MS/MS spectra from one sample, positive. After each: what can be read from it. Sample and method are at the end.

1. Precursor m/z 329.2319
81.0705/51 "C6H9+"|83.0861/23 "C6H11+"|93.0704/26 "C7H9+"|95.0860/74 "C7H11+"|101.0601/76 "C5H9O2+"|107.0859/29 "C8H11+"|109.1015/42 "C8H13+"|111.0444/39 "C6H7O2+"|121.1014/42 "C9H13+"|129.0548/64 "C6H9O3+"|135.1169/33 "C10H15+"|209.1899/48 "C14H25O+"|237.1850/25 "C15H25O2+ (C3H8O3 lost)"|265.1796/60|269.1301/63|279.2316/46|283.1902/100|297.1248/55
Interpretation: C18H33O5+; most likely C18H32O5 as [M+H]+. No structure assigned. Confidence 0.83. It comes off at 630 s.

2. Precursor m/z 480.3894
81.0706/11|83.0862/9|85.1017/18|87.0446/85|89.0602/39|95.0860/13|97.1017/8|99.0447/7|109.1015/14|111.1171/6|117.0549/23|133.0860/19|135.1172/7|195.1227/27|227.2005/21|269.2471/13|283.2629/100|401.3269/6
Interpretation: Low-mass fragments fit 135.1172 C10H15+, 133.0860 C6H13O3+, 117.0549 C5H9O3+, 111.1171 C8H15+, 109.1015 C8H13+, 99.0447 C5H7O2+, 97.1017 C7H13+, 95.0860 C7H11+, 89.0602 C4H9O2+, 87.0446 C4H7O2+, 85.1017 C6H13+, 83.0862 C6H11+, 81.0706 C6H9+. It comes off at 674 s.

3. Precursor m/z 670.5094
81.0704/3|83.0861/3|85.0766/2|85.1018/12 "C6H13+"|87.0447/2|89.0603/17 "C4H9O2+"|95.0859/5 "C7H11+"|97.1017/2|103.0758/2|107.0860/2|109.1018/4 "C8H13+"|111.1173/3|123.1171/3|131.1069/2|133.0860/9 "C6H13O3+"|177.1125/2|227.2006/2|283.2631/100 "C18H35O2+"
Interpretation: Tentatively CCCCCCCCCCCCCCCC(=O)OCCOCCOCCOCCOCCOCCOCCOCCOCCO or a related isomer (C34H68O11, [M+NH4]+). Confidence 0.51. It comes off at 683 s.
Possible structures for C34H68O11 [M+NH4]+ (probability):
CCCCCCCCCCCCCCCC(=O)OCCOCCOCCOCCOCCOCCOCCOCCOCCO 0.38
none of these 0.62

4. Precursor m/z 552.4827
83.0862/23 "C6H11+"|85.1018/100 "C6H13+"|87.0447/7 "C4H7O2+"|89.0602/28|90.0560/9|97.1014/20 "C7H13+"|99.1177/12 "C7H15+"|103.0758/31 "C5H11O2+"|111.1172/39 "C8H15+"|117.0917/13 "C6H13O2+"|125.1327/19 "C9H17+"|133.0868/10|161.1180/9 "C8H17O3+"|219.1590/7 "C11H23O4+"|239.1492/17 "C10H23O6+"|285.2795/10 "C18H37O2+"|343.3222/12|535.4579/7 "C30H63O7+ (NH3 lost)"
Interpretation: Ion formula probably C30H66NO7+. This spectrum alone may not be enough to confirm it. Confidence 0.81. It comes off at 712 s.
Possible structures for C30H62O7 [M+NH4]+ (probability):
CCCCCCCCCCCCOCC(C)OCC(C)OCC(C)OCC(C)OCC(C)OCC(C)O 0.30
none of these 0.70

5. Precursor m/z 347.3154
81.0705/11 "C6H9+"|83.0861/17 "C6H11+"|85.1017/100 "C6H13+"|89.0603/33|93.0705/5 "C7H9+"|95.0861/14 "C7H11+"|97.1016/31 "C7H13+"|99.1173/6 "C7H15+"|103.0757/13 "C5H11O2+"|107.0704/6 "C4H11O3+"|107.0858/7 "C8H11+"|109.1015/10 "C8H13+"|111.1171/29 "C8H15+"|119.0859/6 "C9H11+"|121.1014/7 "C9H13+"|125.1328/5 "C9H17+"|235.1689/5|315.2307/9
Interpretation: C20H43O4+; most likely C20H42O4 as [M+H]+. No structure assigned. Confidence 0.87. It comes off at 665 s.

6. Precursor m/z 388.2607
81.0704/64 "C6H9+"|95.0859/67 "C7H11+"|109.1015/49 "C8H13+"|121.1013/29 "C9H13+"|123.1169/30 "C9H15+"|135.1168/26 "C10H15+"|147.1167/22 "C11H15+"|149.1324/23 "C11H17+"|161.1324/22 "C12H17+"|165.1272/20 "C11H17O+"|203.0466/30 "C8H12O4P+"|243.2106/34 "C18H27+"|261.2211/53 "C18H29O+"|273.1247/38|289.2159/81|293.2472/100|307.2265/89|339.2527/36
Interpretation: C20H39NO4P+; most likely C20H35O4P as [M+NH4]+. No structure assigned. A better scan would help confirm this. Confidence 0.76. It comes off at 648 s.

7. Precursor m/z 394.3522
83.0862/2|85.1017/17 "C6H13+"|87.0446/2|89.0602/89|95.0859/1|97.1018/1|99.1172/1|103.0756/1|107.0706/7 "C4H11O3+"|133.0860/50|148.0968/1|151.0964/9 "C6H15O4+"|177.1122/9|195.1227/83 "C8H19O5+"|227.2004/100|330.2630/2|377.3260/15
Interpretation: C21H48NO5+; most likely C21H44O5 as [M+NH4]+. No structure assigned. Class: Organooxygen compounds. Confidence 0.93. It comes off at 663 s.
Possible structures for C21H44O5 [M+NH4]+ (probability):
2-[2-[2-(2-tridecoxyethoxy)ethoxy]ethoxy]ethanol, CCCCCCCCCCCCCOCCOCCOCCOCCO 0.13
2-[2-[2-(2-tridecan-7-yloxyethoxy)ethoxy]ethoxy]ethanol, CCCCCCC(CCCCCC)OCCOCCOCCOCCO 0.06
CCCCCCCCCCCC(C)OCCOCCOCCOCCO (in silico) 0.04
none of these 0.77

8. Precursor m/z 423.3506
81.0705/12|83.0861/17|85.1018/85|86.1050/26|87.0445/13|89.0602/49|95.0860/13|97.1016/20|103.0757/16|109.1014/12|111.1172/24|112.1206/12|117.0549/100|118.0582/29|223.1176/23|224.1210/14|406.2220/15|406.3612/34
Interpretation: Low-mass fragments fit 117.0549 C5H9O3+, 111.1172 C8H15+, 109.1014 C8H13+, 103.0757 C5H11O2+, 97.1016 C7H13+, 95.0860 C7H11+, 89.0602 C4H9O2+, 87.0445 C4H7O2+, 85.1018 C6H13+, 83.0861 C6H11+, 81.0705 C6H9+. It comes off at 672 s.

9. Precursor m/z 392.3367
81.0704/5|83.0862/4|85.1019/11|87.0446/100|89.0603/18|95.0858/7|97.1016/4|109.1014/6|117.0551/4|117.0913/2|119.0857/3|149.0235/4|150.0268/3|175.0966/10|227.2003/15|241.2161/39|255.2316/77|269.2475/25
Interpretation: Ion formula probably C21H46NO5+. Much of the strong signal is not assigned to this ion. It comes off at 671 s.

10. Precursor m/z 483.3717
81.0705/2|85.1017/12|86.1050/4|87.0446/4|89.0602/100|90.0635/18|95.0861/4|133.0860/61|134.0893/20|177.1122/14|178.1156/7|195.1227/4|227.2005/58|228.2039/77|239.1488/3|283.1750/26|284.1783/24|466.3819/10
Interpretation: C24H52NO8+; most likely C24H48O8 as [M+NH4]+. No structure assigned. What was isolated is the M+1 isotope of that ion. Confidence 0.92. It comes off at 659 s.

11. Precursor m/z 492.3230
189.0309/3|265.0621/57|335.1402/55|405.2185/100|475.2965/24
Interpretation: Ion formula probably C28H47NO4P+. This ion alone may not settle the call. It comes off at 710 s.

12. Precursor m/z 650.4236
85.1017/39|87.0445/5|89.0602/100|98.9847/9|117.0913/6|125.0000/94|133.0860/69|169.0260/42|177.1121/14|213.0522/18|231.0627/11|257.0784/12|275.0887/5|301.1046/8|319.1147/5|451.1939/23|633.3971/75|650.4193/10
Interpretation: Low-mass fragments fit 133.0860 C6H13O3+, 117.0913 C6H13O2+, 89.0602 C4H9O2+, 87.0445 C4H7O2+, 85.1017 C6H13+. It comes off at 612 s.

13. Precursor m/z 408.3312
83.0861/3|85.1018/19 "C6H13+"|87.0446/7 "C4H7O2+"|89.0603/24|97.1016/3|103.0756/5 "C5H11O2+"|111.1173/3|117.0549/100 "C5H9O3+"|133.0862/6|163.0965/6 "C7H15O4+"|195.1226/4 "C8H19O5+"|223.1176/15 "C9H19O6+"|227.2006/66|257.2482/3|267.0680/6|268.0706/4|338.1494/5|391.3469/4
Interpretation: Tentatively methyl 2-[2-[2-(2-dodecoxyethoxy)ethoxy]ethoxy]acetate, CCCCCCCCCCCCOCCOCCOCCOCC(=O)OC or a related isomer (C21H42O6, [M+NH4]+). Confidence 0.69. It comes off at 669 s.
Possible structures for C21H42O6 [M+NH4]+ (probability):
methyl 2-[2-[2-(2-dodecoxyethoxy)ethoxy]ethoxy]acetate, CCCCCCCCCCCCOCCOCCOCCOCC(=O)OC 0.69
none of these 0.31

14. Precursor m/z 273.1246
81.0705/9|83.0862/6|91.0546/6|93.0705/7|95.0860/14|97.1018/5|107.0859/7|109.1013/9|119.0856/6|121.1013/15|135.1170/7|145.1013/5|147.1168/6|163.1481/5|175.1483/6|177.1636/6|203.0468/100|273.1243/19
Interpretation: Candidate ion formulas, none certain: C13H22O4P+, score 0.20. Low-mass fragments fit 147.1168 C11H15+, 135.1170 C10H15+, 121.1013 C9H13+, 119.0856 C9H11+, 109.1013 C8H13+, 107.0859 C8H11+, 95.0860 C7H11+, 93.0705 C7H9+, 91.0546 C7H7+, 83.0862 C6H11+, 81.0705 C6H9+. It comes off at 649 s.

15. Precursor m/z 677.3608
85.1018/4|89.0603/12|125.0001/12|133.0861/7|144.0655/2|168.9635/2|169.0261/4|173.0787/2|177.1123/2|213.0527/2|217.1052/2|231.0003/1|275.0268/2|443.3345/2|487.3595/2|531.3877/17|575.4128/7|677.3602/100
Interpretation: Low-mass fragments fit 144.0655 C6H10NO3+, 133.0861 C6H13O3+, 89.0603 C4H9O2+, 85.1018 C6H13+. It comes off at 613 s.

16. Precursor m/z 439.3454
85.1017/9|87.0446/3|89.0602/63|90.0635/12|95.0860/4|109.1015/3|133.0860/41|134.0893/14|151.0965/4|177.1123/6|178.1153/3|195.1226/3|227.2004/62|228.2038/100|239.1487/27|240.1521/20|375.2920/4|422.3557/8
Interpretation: C22H48NO7+; most likely C22H44O7 as [M+NH4]+. No structure assigned. What was isolated is the M+1 isotope of that ion. Confidence 0.90. It comes off at 660 s.

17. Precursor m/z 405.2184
91.0544/2|189.0315/4|265.0622/100 "C13H14O4P+"|335.1404/56|405.2189/38 "C23H34O4P+ (precursor)"
Interpretation: Ion formula probably C23H34O4P+. Confidence 0.57. It comes off at 710 s.

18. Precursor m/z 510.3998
83.0862/3|85.1018/27 "C6H13+"|87.0446/4|89.0603/38 "C4H9O2+"|97.1017/4 "C7H13+"|99.1172/2|103.0759/4|111.1172/5 "C8H15+"|117.0549/100 "C5H9O3+"|133.0860/21 "C6H13O3+"|147.1017/3|161.0809/8 "C7H13O4+"|177.1122/7 "C8H17O4+"|227.2006/13 "C14H27O2+"|283.1753/9 "C12H27O7+"|311.1701/10 "C13H27O8+"|315.2890/3|510.4023/8 "C26H56NO8+ (precursor)"
Interpretation: Tentatively CCCCCCCCCCCCCOCCOCCOCCOCCOCCOCC(=O)OC or a related isomer (C26H52O8, [M+NH4]+). Class: Carboxylic acids and derivatives. Confidence 0.51. It comes off at 666 s.
Possible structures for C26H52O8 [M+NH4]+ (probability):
CCCCCCCCCCCCCOCCOCCOCCOCCOCCOCC(=O)OC 0.51
none of these 0.49

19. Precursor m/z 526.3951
85.1017/6 "C6H13+"|87.0445/3|89.0602/32 "C4H9O2+"|95.0860/1|117.0911/1|133.0859/23 "C6H13O3+"|177.1120/6 "C8H17O4+"|221.1380/1|227.2003/100 "C14H27O2+"|239.1483/1|271.2264/1|283.1745/1|327.2009/7|462.3420/2|509.4046/3
Interpretation: Tentatively CCCCCCCCCCCC(=O)OCCOCCOCCOCCOCCOCCOCCO or a related isomer (C26H52O9, [M+NH4]+). Confidence 0.70. It comes off at 657 s.
Possible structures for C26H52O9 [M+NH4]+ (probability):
CCCCCCCCCCCC(=O)OCCOCCOCCOCCOCCOCCOCCO 0.70
none of these 0.30

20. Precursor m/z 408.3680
83.0861/15 "C6H11+"|85.1018/100 "C6H13+"|87.0446/11 "C4H7O2+"|89.0602/89|97.1016/25 "C7H13+"|99.1173/9 "C7H15+"|103.0758/13 "C5H11O2+"|111.1171/28 "C8H15+"|117.0547/10 "C5H9O3+"|125.1325/10 "C9H17+"|133.0861/39|147.1017/9 "C7H15O3+"|149.0233/7|151.0965/10 "C6H15O4+"|195.1225/28 "C8H19O5+"|209.1381/11 "C9H21O5+"|227.2004/9|391.3417/50
Interpretation: Tentatively 2-[2-[2-(2-tetradecoxyethoxy)ethoxy]ethoxy]ethanol, CCCCCCCCCCCCCCOCCOCCOCCOCCO or a related isomer (C22H46O5, [M+NH4]+). Confidence 0.51. It comes off at 664 s.
Possible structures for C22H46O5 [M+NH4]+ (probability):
2-[2-[2-(2-tetradecoxyethoxy)ethoxy]ethoxy]ethanol, CCCCCCCCCCCCCCOCCOCCOCCOCCO 0.05
1-[2-[2-[2-(2-methoxyethoxy)ethoxy]ethoxy]ethoxy]tridecane, CCCCCCCCCCCCCOCCOCCOCCOCCOC 0.04
CCCCCCCCCCCCCOCCCOCCOCCOCCO (in silico) 0.03
none of these 0.88

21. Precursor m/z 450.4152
81.0705/6 "C6H9+"|83.0862/24 "C6H11+"|85.1018/100 "C6H13+"|89.0604/4|95.0861/6 "C7H11+"|97.1017/16 "C7H13+"|99.1174/8 "C7H15+"|103.0757/17 "C5H11O2+"|109.1016/5 "C8H13+"|111.1170/18 "C8H15+"|117.0913/7 "C6H13O2+"|125.1327/17 "C9H17+"|127.1487/5 "C9H19+"|139.1481/4 "C10H19+"|161.1171/6 "C8H17O3+"|299.2956/5|405.2213/4|433.3885/25
Interpretation: C25H56NO5+; most likely C25H52O5 as [M+NH4]+. No structure assigned. Class: Organooxygen compounds. Confidence 0.83. It comes off at 700 s.

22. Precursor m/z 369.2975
79.0547/7 "C6H7+"|81.0704/16 "C6H9+"|83.0862/10 "C6H11+"|93.0703/10 "C7H9+"|95.0861/20 "C7H11+"|97.1019/9 "C7H13+"|107.0860/11 "C8H11+"|109.1015/18 "C8H13+"|119.0857/8 "C9H11+"|121.1010/15 "C9H13+"|123.1172/10 "C9H15+"|133.1014/9 "C10H13+"|135.1171/11 "C10H15+"|147.1173/7 "C11H15+"|161.1325/8 "C12H17+"|319.2631/7|324.3248/11|369.2979/100 "C20H42NaO4+ (precursor)"
Interpretation: Tentatively 2-[2-(2-tetradecoxyethoxy)ethoxy]ethanol, CCCCCCCCCCCCCCOCCOCCOCCO or a related isomer (C20H42O4, [M+Na]+). This ion alone may not settle the call. Confidence 0.54. It comes off at 682 s.

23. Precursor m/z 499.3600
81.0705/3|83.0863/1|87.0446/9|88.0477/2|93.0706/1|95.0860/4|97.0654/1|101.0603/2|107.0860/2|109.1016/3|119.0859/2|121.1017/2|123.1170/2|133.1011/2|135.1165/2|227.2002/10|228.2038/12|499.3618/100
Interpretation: Low-mass fragments fit 133.1011 C10H13+, 123.1170 C9H15+, 121.1017 C9H13+, 119.0859 C9H11+, 109.1016 C8H13+, 107.0860 C8H11+, 101.0603 C5H9O2+, 97.0654 C6H9O+, 95.0860 C7H11+, 87.0446 C4H7O2+, 81.0705 C6H9+. It comes off at 640 s.

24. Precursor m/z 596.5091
83.0860/15 "C6H11+"|85.1017/100 "C6H13+"|89.0602/35|95.0860/9 "C7H11+"|97.1017/19 "C7H13+"|103.0756/12 "C5H11O2+"|109.1015/8 "C8H13+"|111.1170/31 "C8H15+"|113.1329/8 "C8H17+"|125.1327/15 "C9H17+"|131.1068/12 "C7H15O2+"|147.1018/10 "C7H15O3+"|161.1178/8 "C8H17O3+"|327.0775/65|329.3044/17|343.3215/8|453.2195/30|579.3608/55
Interpretation: Ion formula probably C32H70NO8+. Confidence 0.65. It comes off at 706 s.
Possible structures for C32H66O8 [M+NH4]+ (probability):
CCCCCCCCCCCCCCCCCCOCCOCCOCCOCCOCCOCCOCCO 0.20
CCCCCCCCCCCCCCCOCC(C)OCC(C)OCC(C)OCCOCCOCCOCCO 0.03
none of these 0.77

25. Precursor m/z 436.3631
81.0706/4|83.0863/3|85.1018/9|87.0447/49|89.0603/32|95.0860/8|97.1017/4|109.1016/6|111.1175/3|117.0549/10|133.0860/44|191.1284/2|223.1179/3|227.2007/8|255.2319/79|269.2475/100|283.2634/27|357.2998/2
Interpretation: Candidate ion formulas, none certain: C23H50NO6+, score 0.57. Top candidate: [M+NH4]+ of C23H46O6. Under C23H50NO6+: peaks explained: 227.2007 C14H27O2+, 117.0549 C5H9O3+, 109.1016 C8H13+, 95.0860 C7H11+, 87.0447 C4H7O2+, 85.1018 C6H13+. It comes off at 672 s.

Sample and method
Source given for the study: environmental samples
Mass spectrometer: Q Exactive
Run details: time: 20 h; dose: 10 ng; storage ph: 2; setting: coastal seawater pier; material: seawater extracted on PPL resin; treatment: xenobiotic mix spike
Title: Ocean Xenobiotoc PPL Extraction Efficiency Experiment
